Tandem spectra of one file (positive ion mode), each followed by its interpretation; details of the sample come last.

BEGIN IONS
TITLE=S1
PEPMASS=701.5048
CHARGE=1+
85.1016 10 C6H13+
87.0445 7 C4H7O2+
89.0601 65 C4H9O2+
90.0634 2
97.1015 2
117.0911 5 C6H13O2+
131.0701 2
133.0859 33
134.0892 2
163.0753 2
177.1119 9 C8H17O4+
221.1379 2
227.2002 100 C14H27O2+
228.2035 10
END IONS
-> Best ion formula, uncertain: C35H73O13+. Class: Organooxygen compounds. RT = 5.4 min

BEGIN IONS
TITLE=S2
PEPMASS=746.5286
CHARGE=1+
85.1016 4
87.0445 5 C4H7O2+
89.0601 36 C4H9O2+
90.0633 2
95.0859 2
97.1015 2
117.0911 3
131.0702 2
133.0858 20
134.0891 1
177.1120 6 C8H17O4+
227.2002 100 C14H27O2+
228.2035 16
271.2263 2
END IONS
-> Tentatively CCCCCCCCCCCC(=O)OCCOCCOCCOCCOCCOCCOCCOCCOCCOCCOCCOCCO or a related isomer (C36H72O14, [M+NH4]+). RT = 5.4 min.
Candidates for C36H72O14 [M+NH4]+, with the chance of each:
- CCCCCCCCCCCC(=O)OCCOCCOCCOCCOCCOCCOCCOCCOCCOCCOCCOCCO: 0.70
- something else: 0.30

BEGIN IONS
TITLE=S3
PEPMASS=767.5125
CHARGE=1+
85.1016 2 C6H13+
87.0445 4 C4H7O2+
89.0601 14 C4H9O2+
95.0858 1 C7H11+
107.0857 1 C8H11+
121.0650 2 C8H9O+
125.0977 2
133.0858 9
177.1120 2 C8H17O4+
227.1270 1 C12H19O4+
247.2051 2 C17H27O+
291.2317 2 C19H31O2+
309.2780 3
767.5121 100 C37H76NaO14+ (precursor)
END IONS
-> Ion C37H76NaO14+, likely [M+Na]+ of C37H76O14; structure open. Another ion of the same compound would help confirm this. RT = 5.4 min

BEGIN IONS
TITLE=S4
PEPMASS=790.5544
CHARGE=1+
85.1016 4
87.0445 7 C4H7O2+
89.0601 38 C4H9O2+
90.0634 2
95.0859 2
97.1015 2
109.1015 2
117.0912 3
133.0858 20
177.1119 6 C8H17O4+
227.1279 2
227.2002 100 C14H27O2+
228.2035 16
309.2778 2
END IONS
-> [M+NH4]+ of C38H76O15; probably CCCCCCCCCCCC(=O)OCCOCCOCCOCCOCCOCCOCCOCCOCCOCCOCCOCCOCCO or a near isomer. Class: Fatty Acyls. RT = 5.4 min.
Candidates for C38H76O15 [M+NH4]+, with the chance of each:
- CCCCCCCCCCCC(=O)OCCOCCOCCOCCOCCOCCOCCOCCOCCOCCOCCOCCOCCO: 0.72
- something else: 0.28

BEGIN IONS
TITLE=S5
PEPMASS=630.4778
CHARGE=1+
85.1016 19 C6H13+
87.0445 7 C4H7O2+
89.0601 100 C4H9O2+
90.0634 4
97.1015 4
117.0911 8 C6H13O2+
133.0858 54
134.0892 4
177.1119 19 C8H17O4+
221.1380 4
243.2316 7 C15H31O2+
287.2574 4 C17H35O3+
613.4516 6 C31H65O11+
630.4781 3 C31H68NO11+ (precursor)
END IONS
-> Tentatively CCCCCCCCCCCOCCOCCOCCOCCOCCOCCOCCOCCOCCOCCO or a related isomer (C31H64O11, [M+NH4]+). RT = 5.4 min.
Candidates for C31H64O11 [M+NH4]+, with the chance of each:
- CCCCCCCCCCCOCCOCCOCCOCCOCCOCCOCCOCCOCCOCCO: 0.58
- something else: 0.42

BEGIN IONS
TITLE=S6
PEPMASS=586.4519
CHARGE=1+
85.1017 19 C6H13+
87.0445 6 C4H7O2+
89.0601 100 C4H9O2+
90.0634 5
117.0911 7 C6H13O2+
133.0859 56
134.0892 4
155.1792 4
177.1119 19 C8H17O4+
221.1378 4
243.2315 7 C15H31O2+
287.2576 4 C17H35O3+
415.2535 4 C18H39O10+
569.4249 7 C29H61O10+
END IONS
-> Tentatively CCCCCCCCCCCOCCOCCOCCOCCOCCOCCOCCOCCOCCO or a related isomer (C29H60O10, [M+NH4]+). Class: Organooxygen compounds. RT = 5.4 min.
Candidates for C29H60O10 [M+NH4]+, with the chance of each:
- CCCCCCCCCCCOCCOCCOCCOCCOCCOCCOCCOCCOCCO: 0.60
- something else: 0.40

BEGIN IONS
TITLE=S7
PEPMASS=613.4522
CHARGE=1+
85.1016 10 C6H13+
87.0445 5 C4H7O2+
89.0601 64 C4H9O2+
90.0634 3
97.1015 2
99.1172 2
117.0911 4
131.0702 2
133.0858 33
134.0891 2
177.1119 8 C8H17O4+
227.2002 100 C14H27O2+
228.2035 9
243.2316 2
END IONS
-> Tentatively CCCCCCCCCCCOCCOCCOCCOCCOCCOCCOCCOCCOCCOCCO or a related isomer (C31H64O11, [M+H]+). RT = 5.4 min.
Candidates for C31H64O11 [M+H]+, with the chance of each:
- CCCCCCCCCCCOCCOCCOCCOCCOCCOCCOCCOCCOCCOCCO: 0.57
- something else: 0.43

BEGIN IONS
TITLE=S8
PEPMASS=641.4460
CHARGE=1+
81.0704 2
83.0860 1
87.0445 2
89.0601 16 C4H9O2+
95.0859 3
97.1015 1
107.0857 2
109.1014 2
125.0961 1
133.0858 9
137.1324 1
177.1120 2
227.2001 100 C14H27O2+
228.2035 17
END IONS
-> [M+H]+ of C32H64O12; probably CCCCCCCCCCCC(=O)OCCOCCOCCOCCOCCOCCOCCOCCOCCOCCO or a near isomer. RT = 5.4 min.
Candidates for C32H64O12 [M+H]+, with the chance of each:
- CCCCCCCCCCCC(=O)OCCOCCOCCOCCOCCOCCOCCOCCOCCOCCO: 0.78
- something else: 0.22

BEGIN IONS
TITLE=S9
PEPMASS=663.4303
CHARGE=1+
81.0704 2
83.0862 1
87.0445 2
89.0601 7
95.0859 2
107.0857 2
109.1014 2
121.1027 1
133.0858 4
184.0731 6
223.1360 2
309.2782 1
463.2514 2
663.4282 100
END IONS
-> By mass alone: 109.1014 C8H13+, 107.0857 C8H11+, 95.0859 C7H11+, 89.0601 C4H9O2+, 87.0445 C4H7O2+, 83.0862 C6H11+, 81.0704 C6H9+. Commonly read as 89.0601 (polyethylene glycol unit), though other structures fit. RT = 5.4 min

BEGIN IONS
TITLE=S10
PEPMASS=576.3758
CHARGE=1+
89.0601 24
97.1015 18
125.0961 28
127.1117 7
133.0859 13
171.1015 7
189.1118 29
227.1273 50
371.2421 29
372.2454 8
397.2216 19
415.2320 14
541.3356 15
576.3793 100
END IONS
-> By mass alone: 127.1117 C8H15O+, 125.0961 C8H13O+, 97.1015 C7H13+, 89.0601 C4H9O2+. Commonly read as 89.0601 (polyethylene glycol unit), though other structures fit. RT = 5.4 min

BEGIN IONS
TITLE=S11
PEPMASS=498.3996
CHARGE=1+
85.1017 21 C6H13+
87.0445 4 C4H7O2+
89.0601 100 C4H9O2+
90.0634 5
117.0911 5 C6H13O2+
133.0858 58
134.0892 4
155.1792 4
177.1119 18 C8H17O4+
243.2314 6 C15H31O2+
287.2576 5
327.2007 11 C14H31O8+
481.3730 12 C25H53O8+
482.3762 5
END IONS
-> Tentatively CCCCCCCCCCCOCCOCCOCCOCCOCCOCCOCCO or a related isomer (C25H52O8, [M+NH4]+). RT = 5.4 min.
Candidates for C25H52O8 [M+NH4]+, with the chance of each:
- CCCCCCCCCCCOCCOCCOCCOCCOCCOCCOCCO: 0.56
- something else: 0.44

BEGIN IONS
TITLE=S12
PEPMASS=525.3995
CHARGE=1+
85.1016 18 C6H13+
87.0445 5 C4H7O2+
89.0601 100 C4H9O2+
90.0634 5
97.1015 3
99.1171 3
117.0911 5 C6H13O2+
133.0858 51
134.0891 4
155.1793 3
177.1119 14 C8H17O4+
227.2001 90 C14H27O2+
228.2036 9
243.2312 3
END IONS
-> Best ion formula, uncertain: C27H57O9+. RT = 5.4 min

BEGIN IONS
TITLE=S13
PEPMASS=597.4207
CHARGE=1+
81.0704 1
83.0860 1
87.0445 2
89.0601 14 C4H9O2+
95.0859 2
97.1015 1
109.1014 2
133.0859 8
177.1120 2
227.2002 100 C14H27O2+
228.2036 17
517.3702 9
518.3741 3
END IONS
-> Tentatively CCCCCCCCCCCC(=O)OCCOCCOCCOCCOCCOCCOCCOCCOCCO or a related isomer (C30H60O11, [M+H]+). RT = 5.4 min.
Candidates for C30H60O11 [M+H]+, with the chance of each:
- CCCCCCCCCCCC(=O)OCCOCCOCCOCCOCCOCCOCCOCCOCCO: 0.53
- something else: 0.47

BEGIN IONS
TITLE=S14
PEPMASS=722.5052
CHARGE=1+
85.1016 19 C6H13+
87.0445 24 C4H7O2+
89.0601 100 C4H9O2+
121.0648 13 C8H9O+
131.0703 10 C6H11O3+
133.0859 70
147.0802 9 C10H11O+
149.0959 6 C10H13O+
165.0908 8 C10H13O2+
177.1120 21 C8H17O4+
184.0731 19 C9H12O4+•
247.2052 21 C17H27O+
291.2311 27 C19H31O2+
292.2344 6
END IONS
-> Tentatively CCCCCCCCCc1ccc(OCCOCCOCCOCCOCCOCCOCCOCCOCCOCCOCCO)cc1 or a related isomer (C37H68O12, [M+NH4]+). Class: Phenol ethers. RT = 5.4 min.
Candidates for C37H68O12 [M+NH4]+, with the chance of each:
- CCCCCCCCCc1ccc(OCCOCCOCCOCCOCCOCCOCCOCCOCCOCCOCCO)cc1: 0.34
- CCCCCCC(C)(C)c1ccc(OCCOCCOCCOCCOCCOCCOCCOCCOCCOCCOCCO)cc1: 0.09
- CCC(C)CCC(CC)c1ccc(OCCOCCOCCOCCOCCOCCOCCOCCOCCOCCOCCO)cc1: 0.04
- something else: 0.53

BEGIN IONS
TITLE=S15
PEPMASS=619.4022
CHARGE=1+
81.0705 2 C6H9+
85.1017 2 C6H13+
87.0445 3 C4H7O2+
89.0601 15 C4H9O2+
95.0859 2 C7H11+
97.1015 2 C7H13+
107.0856 2 C8H11+
109.1026 2
125.0961 2 C8H13O+
133.0859 9
177.1119 2 C8H17O4+
227.1308 2
309.2777 2
619.4016 100 C30H60NaO11+ (precursor)
END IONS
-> Ion C30H60NaO11+, likely [M+Na]+ of C30H60O11; structure open. Another ion of the same compound would help confirm this. RT = 5.4 min

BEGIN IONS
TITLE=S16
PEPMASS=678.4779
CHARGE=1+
85.1017 20 C6H13+
87.0445 21 C4H7O2+
89.0602 100 C4H9O2+
121.0649 15 C8H9O+
131.0703 9 C6H11O3+
133.0859 71
147.0802 9 C10H11O+
165.0909 10 C10H13O2+
177.1120 20 C8H17O4+
184.0732 10
247.2053 21 C17H27O+
291.2313 28 C19H31O2+
292.2348 6
661.4525 8 C35H65O11+
END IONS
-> Tentatively CCCCCCCCCc1ccc(OCCOCCOCCOCCOCCOCCOCCOCCOCCOCCO)cc1 or a related isomer (C35H64O11, [M+NH4]+). RT = 5.4 min.
Candidates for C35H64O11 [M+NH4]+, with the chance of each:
- CCCCCCCCCc1ccc(OCCOCCOCCOCCOCCOCCOCCOCCOCCOCCO)cc1: 0.18
- CCCCCCC(C)(C)c1ccc(OCCOCCOCCOCCOCCOCCOCCOCCOCCOCCO)cc1: 0.14
- CC(C)CC(C)CC(C)c1ccc(OCCOCCOCCOCCOCCOCCOCCOCCOCCOCCO)cc1: 0.06
- something else: 0.62

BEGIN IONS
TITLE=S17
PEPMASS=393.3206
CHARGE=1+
85.1017 19 C6H13+
87.0445 2
89.0602 100
90.0634 6
97.1015 3
99.1171 2
133.0859 45
134.0892 4
151.0963 4
177.1119 7
195.1223 4
227.2002 14
239.1485 12 C10H23O6+
393.3192 3 C21H45O6+ (precursor)
END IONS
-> Tentatively 2-[2-[2-[2-(2-undecoxyethoxy)ethoxy]ethoxy]ethoxy]ethanol, CCCCCCCCCCCOCCOCCOCCOCCOCCO or a related isomer (C21H44O6, [M+H]+). RT = 5.4 min.
Candidates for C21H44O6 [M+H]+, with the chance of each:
- 2-[2-[2-[2-(2-undecoxyethoxy)ethoxy]ethoxy]ethoxy]ethanol, CCCCCCCCCCCOCCOCCOCCOCCOCCO: 0.52
- CCCCCCCCC(C)COCCOCCOCCOCCOCCO: 0.04
- CCCCCCCC(C)CCOCCOCCOCCOCCOCCO: 0.03
- CCCCCCC(C)CCCOCCOCCOCCOCCOCCO: 0.03
- something else: 0.38

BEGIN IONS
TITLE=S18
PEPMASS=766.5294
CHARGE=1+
85.1017 18 C6H13+
87.0445 27 C4H7O2+
89.0601 100 C4H9O2+
121.0649 13 C8H9O+
131.0702 9 C6H11O3+
133.0859 67
147.0802 10 C10H11O+
149.0959 7 C10H13O+
165.0908 7 C10H13O2+
175.0967 6 C8H15O4+
177.1120 19 C8H17O4+
247.2052 18 C17H27O+
291.2311 23 C19H31O2+
766.5294 6 C39H76NO13+ (precursor)
END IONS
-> Tentatively CCCCCCCCCc1ccc(OCCOCCOCCOCCOCCOCCOCCOCCOCCOCCOCCOCCO)cc1 or a related isomer (C39H72O13, [M+NH4]+). RT = 5.4 min.
Candidates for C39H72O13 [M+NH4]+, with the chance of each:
- CCCCCCCCCc1ccc(OCCOCCOCCOCCOCCOCCOCCOCCOCCOCCOCCOCCO)cc1: 0.33
- CCCCCCC(C)(C)c1ccc(OCCOCCOCCOCCOCCOCCOCCOCCOCCOCCOCCOCCO)cc1: 0.04
- something else: 0.63

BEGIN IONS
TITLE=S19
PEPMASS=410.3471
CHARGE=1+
85.1017 18 C6H13+
89.0602 100
90.0634 5
97.1015 3
133.0859 57
134.0892 4
151.0962 5 C6H15O4+
177.1118 12
195.1225 4
239.1485 30 C10H23O6+
240.1520 4
243.2316 5
393.3202 26 C21H45O6+
394.3239 8
END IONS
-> Tentatively 2-[2-[2-[2-(2-undecoxyethoxy)ethoxy]ethoxy]ethoxy]ethanol, CCCCCCCCCCCOCCOCCOCCOCCOCCO or a related isomer (C21H44O6, [M+NH4]+). RT = 5.4 min.
Candidates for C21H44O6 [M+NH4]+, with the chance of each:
- 2-[2-[2-[2-(2-undecoxyethoxy)ethoxy]ethoxy]ethoxy]ethanol, CCCCCCCCCCCOCCOCCOCCOCCOCCO: 0.66
- CC(C)CCCCCCCCOCCOCCOCCOCCOCCO: 0.05
- something else: 0.29

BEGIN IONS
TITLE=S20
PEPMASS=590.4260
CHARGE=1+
85.1016 20 C6H13+
87.0445 14 C4H7O2+
89.0601 100
121.0649 21 C8H9O+
133.0858 71
147.0802 9 C10H11O+
165.0908 16 C10H13O2+
177.1120 22
209.1169 7 C12H17O3+
247.2052 22 C17H27O+
291.2312 31 C19H31O2+
292.2347 8
447.2583 8 C22H39O9+
573.3989 12 C31H57O9+
END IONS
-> Tentatively CCCCCCCCCc1ccc(OCCOCCOCCOCCOCCOCCOCCOCCO)cc1 or a related isomer (C31H56O9, [M+NH4]+). Class: Phenol ethers. RT = 5.4 min.
Candidates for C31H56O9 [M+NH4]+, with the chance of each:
- CCCCCCCCCc1ccc(OCCOCCOCCOCCOCCOCCOCCOCCO)cc1: 0.30
- CCCCCCC(C)(C)c1ccc(OCCOCCOCCOCCOCCOCCOCCOCCO)cc1: 0.20
- something else: 0.50

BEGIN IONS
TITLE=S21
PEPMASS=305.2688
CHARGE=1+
81.0703 3
85.1017 19 C6H13+
89.0602 100
90.0634 4
91.0546 14 C7H7+
95.0859 3
97.1016 2
107.0705 6 C4H11O3+
109.1014 2
133.0859 18
151.0963 35 C6H15O4+
152.0997 3
212.2370 6
213.2400 2
END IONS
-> Tentatively 2-[2-(2-undecoxyethoxy)ethoxy]ethanol, CCCCCCCCCCCOCCOCCOCCO or a related isomer (C17H36O4, [M+H]+). RT = 5.4 min.
Candidates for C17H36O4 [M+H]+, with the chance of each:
- 2-[2-(2-undecoxyethoxy)ethoxy]ethanol, CCCCCCCCCCCOCCOCCOCCO: 0.70
- 2-[2-[2-(8-methyldecoxy)ethoxy]ethoxy]ethanol, CCC(C)CCCCCCCOCCOCCOCCO: 0.03
- something else: 0.27

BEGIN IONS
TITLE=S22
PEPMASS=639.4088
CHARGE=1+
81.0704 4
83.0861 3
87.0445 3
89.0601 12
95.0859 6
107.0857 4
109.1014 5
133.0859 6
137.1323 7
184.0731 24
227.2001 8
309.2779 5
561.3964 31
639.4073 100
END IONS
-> By mass alone: 137.1323 C10H17+, 109.1014 C8H13+, 107.0857 C8H11+, 95.0859 C7H11+, 89.0601 C4H9O2+, 87.0445 C4H7O2+, 83.0861 C6H11+, 81.0704 C6H9+. Commonly read as 89.0601 (polyethylene glycol unit), though other structures fit. RT = 5.4 min

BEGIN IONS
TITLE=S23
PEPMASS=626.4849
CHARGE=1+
87.0445 5 C4H7O2+
89.0601 100 C4H9O2+
95.0859 7 C7H11+
109.1014 6 C8H13+
133.0859 79
134.0891 6
137.1323 5 C10H17+
177.1119 21 C8H17O4+
239.1483 6 C10H23O6+
283.1751 5 C12H27O7+
309.2781 34 C20H37O2+
310.2816 9
327.2006 50 C14H31O8+
328.2042 9
END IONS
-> Best ion formula, uncertain: C32H68NO10+. RT = 5.4 min

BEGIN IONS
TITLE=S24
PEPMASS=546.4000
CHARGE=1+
85.1017 22 C6H13+
87.0445 11 C4H7O2+
89.0602 100
121.0649 31 C8H9O+
133.0859 72
147.0802 10 C10H11O+
165.0909 24 C10H13O2+
177.1120 20
209.1169 10 C12H17O3+
247.2052 22 C17H27O+
291.2312 27 C19H31O2+
403.2320 18 C20H35O8+
529.3727 17 C29H53O8+
530.3768 7
END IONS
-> Tentatively CCCCCCCCCc1ccc(OCCOCCOCCOCCOCCOCCOCCO)cc1 or a related isomer (C29H52O8, [M+NH4]+). RT = 5.4 min.
Candidates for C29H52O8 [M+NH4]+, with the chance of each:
- CCCCCCCCCc1ccc(OCCOCCOCCOCCOCCOCCOCCO)cc1: 0.22
- CCCCCCC(C)(C)c1ccc(OCCOCCOCCOCCOCCOCCOCCO)cc1: 0.18
- something else: 0.60

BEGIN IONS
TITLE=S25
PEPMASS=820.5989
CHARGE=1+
85.1017 15 C6H13+
87.0445 14 C4H7O2+
89.0601 100 C4H9O2+
90.0635 4
97.1015 4 C7H13+
117.0911 11 C6H13O2+
131.0702 4 C6H11O3+
133.0859 53
134.0892 4
177.1119 17 C8H17O4+
221.1380 3
257.2470 6 C16H33O2+
301.2732 3
820.6048 3 C40H86NO15+ (precursor)
END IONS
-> Tentatively CCCCCCCCCCCCOCCOCCOCCOCCOCCOCCOCCOCCOCCOCCOCCOCCOCCOCCO or a related isomer (C40H82O15, [M+NH4]+). Class: Organooxygen compounds. RT = 5.5 min.
Candidates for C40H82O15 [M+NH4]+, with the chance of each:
- CCCCCCCCCCCCOCCOCCOCCOCCOCCOCCOCCOCCOCCOCCOCCOCCOCCOCCO: 0.56
- something else: 0.44

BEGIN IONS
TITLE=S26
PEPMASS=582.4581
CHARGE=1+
85.1017 3
87.0445 4 C4H7O2+
89.0602 100 C4H9O2+
90.0635 4
95.0859 3
133.0859 68
134.0892 5
177.1120 21 C8H17O4+
195.1224 7 C8H19O5+
239.1486 6 C10H23O6+
283.1747 65 C12H27O7+
284.1781 10
309.2782 31 C20H37O2+
310.2815 8
END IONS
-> Ion C30H64NO9+, likely [M+NH4]+ of C30H60O9; structure open. RT = 5.5 min

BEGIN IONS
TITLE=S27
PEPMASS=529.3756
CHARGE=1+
81.0704 8 C6H9+
85.1017 22 C6H13+
87.0445 12 C4H7O2+
89.0602 100
93.0703 9 C7H9+
95.0860 10 C7H11+
121.0649 32 C8H9O+
125.0961 9 C8H13O+
133.0859 62
165.0909 19 C10H13O2+
177.1121 16
227.1273 9 C12H19O4+
247.2053 16 C17H27O+
291.2314 19 C19H31O2+
END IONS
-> Best ion formula, uncertain: C29H53O8+. RT = 5.5 min.
Candidates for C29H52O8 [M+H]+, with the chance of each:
- CCCCCCCCCc1ccc(OCCOCCOCCOCCOCCOCCOCCO)cc1: 0.43
- something else: 0.57

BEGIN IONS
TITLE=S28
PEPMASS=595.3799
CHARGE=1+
81.0704 4 C6H9+
87.0445 5 C4H7O2+
89.0601 20
95.0859 4 C7H11+
105.0337 9 C7H5O+
109.1014 5 C8H13+
133.0858 13
149.0596 22 C9H9O2+
163.0751 25 C10H11O2+
177.1121 4
193.0857 6 C11H13O3+
227.2000 7 C14H27O2+
517.3702 11
595.3808 100 C31H56NaO9+ (precursor)
END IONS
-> Ion C31H56NaO9+, likely [M+Na]+ of C31H56O9; structure open. Another ion of the same compound would help confirm this. RT = 5.5 min

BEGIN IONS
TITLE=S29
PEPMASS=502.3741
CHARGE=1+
85.1016 22 C6H13+
89.0601 100
121.0648 46 C8H9O+
133.0858 70
147.0802 11 C10H11O+
165.0908 35 C10H13O2+
177.1120 19
209.1169 14 C12H17O3+
247.2052 19 C17H27O+
291.2313 27
359.2057 40 C18H31O7+
360.2089 10
485.3462 26 C27H49O7+
486.3503 10
END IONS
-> Tentatively CCCCCCCCCc1ccc(OCCOCCOCCOCCOCCOCCO)cc1 or a related isomer (C27H48O7, [M+NH4]+). Class: Benzene and substituted derivatives. RT = 5.5 min.
Candidates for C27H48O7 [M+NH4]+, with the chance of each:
- CCCCCCC(C)(C)c1ccc(OCCOCCOCCOCCOCCOCCO)cc1: 0.21
- CCCCCCCCCc1ccc(OCCOCCOCCOCCOCCOCCO)cc1: 0.14
- something else: 0.65

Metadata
Source given for the study: environmental samples
Mass spectrometer: Q Exactive
Material: surface swab
Setting: roommates apartment
Extract: 50% ethanol swab
Title: MS Human Habitat Group 4
